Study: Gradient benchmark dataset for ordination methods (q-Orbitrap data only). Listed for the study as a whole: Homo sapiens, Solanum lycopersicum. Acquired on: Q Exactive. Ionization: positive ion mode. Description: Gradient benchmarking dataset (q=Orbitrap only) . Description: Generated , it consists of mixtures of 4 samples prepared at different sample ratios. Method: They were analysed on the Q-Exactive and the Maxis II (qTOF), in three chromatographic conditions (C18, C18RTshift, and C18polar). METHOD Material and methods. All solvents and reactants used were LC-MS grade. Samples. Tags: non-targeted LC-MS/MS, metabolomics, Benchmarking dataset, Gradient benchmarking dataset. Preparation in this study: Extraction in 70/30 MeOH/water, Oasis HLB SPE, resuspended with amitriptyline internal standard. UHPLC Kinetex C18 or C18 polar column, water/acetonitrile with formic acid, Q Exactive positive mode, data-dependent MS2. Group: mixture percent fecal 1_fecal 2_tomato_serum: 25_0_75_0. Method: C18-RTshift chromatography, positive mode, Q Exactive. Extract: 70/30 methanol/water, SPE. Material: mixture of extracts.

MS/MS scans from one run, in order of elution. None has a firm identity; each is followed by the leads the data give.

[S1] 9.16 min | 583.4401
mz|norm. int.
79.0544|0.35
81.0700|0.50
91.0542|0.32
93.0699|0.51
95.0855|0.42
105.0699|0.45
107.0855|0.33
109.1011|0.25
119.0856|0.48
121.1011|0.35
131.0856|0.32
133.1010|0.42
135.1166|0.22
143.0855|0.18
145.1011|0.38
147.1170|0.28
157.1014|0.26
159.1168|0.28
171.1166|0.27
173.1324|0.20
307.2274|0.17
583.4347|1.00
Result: Fragments with one fitting formula: 119.0856 C9H11+, 105.0699 C8H9+, 95.0855 C7H11+, 93.0699 C7H9+, 81.0700 C6H9+. Ranked ion formulas (unconfirmed): C30H63O10+ (100% of fragment height). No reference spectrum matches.

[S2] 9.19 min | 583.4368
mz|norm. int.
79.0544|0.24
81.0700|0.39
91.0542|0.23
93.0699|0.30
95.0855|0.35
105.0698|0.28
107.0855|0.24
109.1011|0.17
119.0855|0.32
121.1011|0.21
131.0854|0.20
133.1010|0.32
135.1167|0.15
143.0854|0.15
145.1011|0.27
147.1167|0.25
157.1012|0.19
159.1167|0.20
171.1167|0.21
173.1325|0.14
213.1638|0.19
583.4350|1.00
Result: Fragments with one fitting formula: 119.0855 C9H11+, 105.0698 C8H9+, 95.0855 C7H11+, 93.0699 C7H9+, 81.0700 C6H9+. Ranked ion formulas (unconfirmed): C37H59O5+ (100% of fragment height). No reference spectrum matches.

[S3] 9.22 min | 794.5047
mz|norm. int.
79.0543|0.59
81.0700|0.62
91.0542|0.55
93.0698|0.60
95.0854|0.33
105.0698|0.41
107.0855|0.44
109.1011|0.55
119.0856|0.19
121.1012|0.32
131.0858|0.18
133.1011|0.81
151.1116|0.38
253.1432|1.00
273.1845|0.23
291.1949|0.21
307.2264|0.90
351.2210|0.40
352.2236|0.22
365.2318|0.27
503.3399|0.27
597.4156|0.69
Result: Fragments with one fitting formula: 109.1011 C8H13+, 93.0698 C7H9+, 91.0542 C7H7+, 81.0700 C6H9+, 79.0543 C6H7+. Often a marker: 91.0542 (benzyl or tropylium); isomers are possible. No formula scored well. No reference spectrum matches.

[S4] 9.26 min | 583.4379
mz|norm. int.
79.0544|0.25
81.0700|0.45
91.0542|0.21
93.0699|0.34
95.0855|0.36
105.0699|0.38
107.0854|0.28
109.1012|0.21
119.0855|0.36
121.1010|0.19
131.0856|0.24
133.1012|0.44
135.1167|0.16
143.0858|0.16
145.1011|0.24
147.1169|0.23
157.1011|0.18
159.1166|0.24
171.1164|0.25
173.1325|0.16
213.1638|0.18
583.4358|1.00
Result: Fragments with one fitting formula: 119.0855 C9H11+, 105.0699 C8H9+, 95.0855 C7H11+, 93.0699 C7H9+, 81.0700 C6H9+. Ranked ion formulas (unconfirmed): C34H63O5S+ (100% of fragment height); C36H60N2O2P+ (100% of fragment height). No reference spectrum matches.

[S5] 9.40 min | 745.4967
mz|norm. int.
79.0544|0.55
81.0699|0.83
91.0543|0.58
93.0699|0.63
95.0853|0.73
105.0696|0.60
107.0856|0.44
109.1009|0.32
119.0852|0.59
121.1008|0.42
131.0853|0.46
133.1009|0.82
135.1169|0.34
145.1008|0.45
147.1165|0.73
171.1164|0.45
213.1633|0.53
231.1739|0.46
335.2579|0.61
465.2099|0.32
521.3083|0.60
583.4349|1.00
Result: Fragments with one fitting formula: 119.0852 C9H11+, 105.0696 C8H9+, 95.0853 C7H11+, 93.0699 C7H9+, 81.0699 C6H9+. No formula scored well. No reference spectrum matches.

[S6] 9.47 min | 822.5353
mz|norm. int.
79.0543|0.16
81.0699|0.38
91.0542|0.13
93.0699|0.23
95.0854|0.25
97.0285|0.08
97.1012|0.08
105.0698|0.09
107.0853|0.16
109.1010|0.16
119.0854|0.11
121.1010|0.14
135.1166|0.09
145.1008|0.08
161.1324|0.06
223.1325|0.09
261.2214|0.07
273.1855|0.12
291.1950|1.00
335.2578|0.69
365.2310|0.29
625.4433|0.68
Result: C45H76NO12+; most likely C45H72O12 as [M+NH4]+. No structure assigned.

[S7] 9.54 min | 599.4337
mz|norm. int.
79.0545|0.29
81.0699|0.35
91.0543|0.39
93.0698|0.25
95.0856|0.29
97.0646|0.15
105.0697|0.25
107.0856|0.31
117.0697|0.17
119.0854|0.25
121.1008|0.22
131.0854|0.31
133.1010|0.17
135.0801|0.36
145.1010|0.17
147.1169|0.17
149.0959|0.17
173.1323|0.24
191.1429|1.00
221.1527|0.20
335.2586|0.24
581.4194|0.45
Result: Fragments with one fitting formula: 135.0801 C9H11O+, 131.0854 C10H11+, 107.0856 C8H11+, 91.0543 C7H7+, 81.0699 C6H9+. Often a marker: 91.0543 (benzyl or tropylium); isomers are possible. No formula scored well. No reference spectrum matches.

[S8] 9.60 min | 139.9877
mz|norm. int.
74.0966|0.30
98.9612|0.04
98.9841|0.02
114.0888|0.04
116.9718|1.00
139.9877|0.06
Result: Reads as inorganic or metal-containing ion.

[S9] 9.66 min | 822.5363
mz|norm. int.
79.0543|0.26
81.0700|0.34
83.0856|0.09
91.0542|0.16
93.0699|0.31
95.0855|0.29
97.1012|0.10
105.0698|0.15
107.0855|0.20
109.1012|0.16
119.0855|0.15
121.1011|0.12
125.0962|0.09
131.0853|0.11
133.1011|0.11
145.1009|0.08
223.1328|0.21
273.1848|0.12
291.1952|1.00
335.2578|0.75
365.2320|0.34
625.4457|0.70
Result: C45H76NO12+; most likely C45H72O12 as [M+NH4]+. No structure assigned.

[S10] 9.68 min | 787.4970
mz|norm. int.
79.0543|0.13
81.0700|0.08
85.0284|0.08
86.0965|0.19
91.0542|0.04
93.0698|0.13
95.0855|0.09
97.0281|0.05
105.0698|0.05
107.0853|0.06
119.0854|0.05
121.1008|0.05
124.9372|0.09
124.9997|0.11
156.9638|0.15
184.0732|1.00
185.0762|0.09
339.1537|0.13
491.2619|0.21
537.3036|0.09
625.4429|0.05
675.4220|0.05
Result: Fragments with one fitting formula: 95.0855 C7H11+, 93.0698 C7H9+, 86.0965 C5H12N+, 81.0700 C6H9+, 79.0543 C6H7+. No formula scored well. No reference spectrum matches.

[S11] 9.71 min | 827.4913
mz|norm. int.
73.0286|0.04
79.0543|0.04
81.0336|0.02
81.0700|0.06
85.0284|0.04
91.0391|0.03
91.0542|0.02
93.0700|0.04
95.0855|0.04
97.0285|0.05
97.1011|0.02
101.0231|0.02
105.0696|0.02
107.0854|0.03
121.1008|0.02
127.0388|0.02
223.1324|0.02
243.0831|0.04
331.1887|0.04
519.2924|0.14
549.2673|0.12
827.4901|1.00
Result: Best ion formula, uncertain: C45H72NaO12+. This ion alone may not settle the call.

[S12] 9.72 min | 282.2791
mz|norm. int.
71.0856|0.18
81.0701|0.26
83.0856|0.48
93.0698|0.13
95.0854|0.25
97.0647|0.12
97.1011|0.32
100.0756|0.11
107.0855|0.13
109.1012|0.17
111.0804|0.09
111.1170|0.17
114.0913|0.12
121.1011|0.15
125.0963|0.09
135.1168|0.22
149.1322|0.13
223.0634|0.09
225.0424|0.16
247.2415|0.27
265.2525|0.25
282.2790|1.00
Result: Losses from the precursor: NH3 to 265.2525, H2O + NH3 to 247.2415. Tentatively the lipid FA 18:1 amide (C18H35NO, [M+H]+).

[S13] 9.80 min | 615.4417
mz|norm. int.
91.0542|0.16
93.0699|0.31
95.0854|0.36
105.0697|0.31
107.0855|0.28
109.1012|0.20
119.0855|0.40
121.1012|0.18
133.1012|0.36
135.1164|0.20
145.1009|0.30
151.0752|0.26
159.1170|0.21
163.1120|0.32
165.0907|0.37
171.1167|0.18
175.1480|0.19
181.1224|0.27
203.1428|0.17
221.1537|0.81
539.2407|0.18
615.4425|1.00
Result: Best ion formula, uncertain: C41H59O4+.

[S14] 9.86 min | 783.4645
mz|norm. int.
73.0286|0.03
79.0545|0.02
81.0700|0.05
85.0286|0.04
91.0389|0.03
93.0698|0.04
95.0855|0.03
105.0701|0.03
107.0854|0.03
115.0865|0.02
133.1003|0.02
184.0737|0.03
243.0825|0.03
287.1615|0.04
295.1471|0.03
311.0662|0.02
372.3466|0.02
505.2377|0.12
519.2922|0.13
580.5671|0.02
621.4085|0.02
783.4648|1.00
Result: Fragments with one fitting formula: 95.0855 C7H11+, 93.0698 C7H9+, 91.0389 C3H7O3+, 85.0286 C4H5O2+, 81.0700 C6H9+. No formula scored well. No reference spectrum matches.

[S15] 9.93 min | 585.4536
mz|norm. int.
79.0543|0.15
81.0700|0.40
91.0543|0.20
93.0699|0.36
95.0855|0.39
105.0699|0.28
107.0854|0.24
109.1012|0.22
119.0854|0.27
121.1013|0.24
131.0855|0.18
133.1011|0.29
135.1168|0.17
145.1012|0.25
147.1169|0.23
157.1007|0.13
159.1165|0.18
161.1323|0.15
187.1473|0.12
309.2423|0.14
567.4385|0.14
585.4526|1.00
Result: Best ion formula, uncertain: C37H61O5+.

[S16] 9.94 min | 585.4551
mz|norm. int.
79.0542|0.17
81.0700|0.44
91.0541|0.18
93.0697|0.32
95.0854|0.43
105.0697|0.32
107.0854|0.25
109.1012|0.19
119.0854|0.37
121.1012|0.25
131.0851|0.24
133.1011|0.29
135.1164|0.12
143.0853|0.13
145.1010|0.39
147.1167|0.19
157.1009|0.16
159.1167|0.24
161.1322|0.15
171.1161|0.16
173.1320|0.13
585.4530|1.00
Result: Fragments with one fitting formula: 145.1010 C11H13+, 119.0854 C9H11+, 105.0697 C8H9+, 95.0854 C7H11+, 81.0700 C6H9+. Ranked ion formulas (unconfirmed): C34H65O5S+ (96% of fragment height). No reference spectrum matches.

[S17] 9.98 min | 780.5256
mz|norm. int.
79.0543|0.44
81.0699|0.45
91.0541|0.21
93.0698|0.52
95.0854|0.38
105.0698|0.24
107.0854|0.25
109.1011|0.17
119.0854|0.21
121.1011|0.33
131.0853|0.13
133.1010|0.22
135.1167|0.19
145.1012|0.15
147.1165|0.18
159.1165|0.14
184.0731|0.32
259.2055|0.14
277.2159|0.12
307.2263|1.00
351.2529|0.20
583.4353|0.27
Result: Fragments with one fitting formula: 107.0854 C8H11+, 95.0854 C7H11+, 93.0698 C7H9+, 81.0699 C6H9+, 79.0543 C6H7+. No formula scored well. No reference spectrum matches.

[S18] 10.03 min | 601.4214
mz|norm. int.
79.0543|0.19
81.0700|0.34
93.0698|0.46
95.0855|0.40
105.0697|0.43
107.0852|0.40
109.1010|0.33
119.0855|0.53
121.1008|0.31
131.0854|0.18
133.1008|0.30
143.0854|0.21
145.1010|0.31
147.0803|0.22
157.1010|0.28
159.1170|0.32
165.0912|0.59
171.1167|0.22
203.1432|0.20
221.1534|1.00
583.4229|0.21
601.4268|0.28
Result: Fragments with one fitting formula: 165.0912 C10H13O2+, 119.0855 C9H11+, 105.0697 C8H9+, 95.0855 C7H11+, 93.0698 C7H9+. Ranked ion formulas (unconfirmed): C33H62O7P+ (96% of fragment height); C35H57N2O6+ (96% of fragment height). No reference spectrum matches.

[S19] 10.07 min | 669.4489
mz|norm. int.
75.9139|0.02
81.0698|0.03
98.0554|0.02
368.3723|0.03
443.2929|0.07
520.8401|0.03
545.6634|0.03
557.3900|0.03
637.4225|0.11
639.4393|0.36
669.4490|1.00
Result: Losses from the precursor: CH2O to 639.4393, CH4O to 637.4225. Fragments with one fitting formula: 81.0698 C6H9+. Ranked ion formulas (unconfirmed): C37H66O8P+ (58% of fragment height). The first would be C37H65O8P as [M+H]+. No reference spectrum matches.

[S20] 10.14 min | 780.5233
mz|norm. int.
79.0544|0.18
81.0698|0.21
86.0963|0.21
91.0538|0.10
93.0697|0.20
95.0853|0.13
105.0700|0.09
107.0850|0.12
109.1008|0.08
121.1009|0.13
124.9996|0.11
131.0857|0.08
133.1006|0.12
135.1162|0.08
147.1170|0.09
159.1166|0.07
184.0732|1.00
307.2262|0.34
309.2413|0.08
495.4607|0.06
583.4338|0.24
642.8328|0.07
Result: Fragments with one fitting formula: 95.0853 C7H11+, 93.0697 C7H9+, 86.0963 C5H12N+, 81.0698 C6H9+, 79.0544 C6H7+. No formula scored well. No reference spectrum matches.

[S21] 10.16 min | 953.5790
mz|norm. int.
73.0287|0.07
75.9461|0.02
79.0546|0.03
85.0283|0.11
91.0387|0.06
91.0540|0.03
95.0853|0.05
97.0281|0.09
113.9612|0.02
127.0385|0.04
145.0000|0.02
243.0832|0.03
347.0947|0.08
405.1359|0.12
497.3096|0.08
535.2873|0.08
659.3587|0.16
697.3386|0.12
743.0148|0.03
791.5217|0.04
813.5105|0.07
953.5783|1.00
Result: Fragments with one fitting formula: 97.0281 C5H5O2+, 95.0853 C7H11+, 91.0387 C3H7O3+, 85.0283 C4H5O2+, 73.0287 C3H5O2+. No formula scored well. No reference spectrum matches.

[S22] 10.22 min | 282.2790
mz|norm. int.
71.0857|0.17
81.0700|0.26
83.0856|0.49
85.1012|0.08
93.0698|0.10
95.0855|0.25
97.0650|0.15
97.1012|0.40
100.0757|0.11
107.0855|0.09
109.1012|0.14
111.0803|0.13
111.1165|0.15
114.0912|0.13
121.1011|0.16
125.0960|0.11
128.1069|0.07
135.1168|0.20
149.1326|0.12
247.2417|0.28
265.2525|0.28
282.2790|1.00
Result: Losses from the precursor: NH3 to 265.2525, H2O + NH3 to 247.2417. Tentatively the lipid FA 18:1 amide (C18H35NO, [M+H]+).
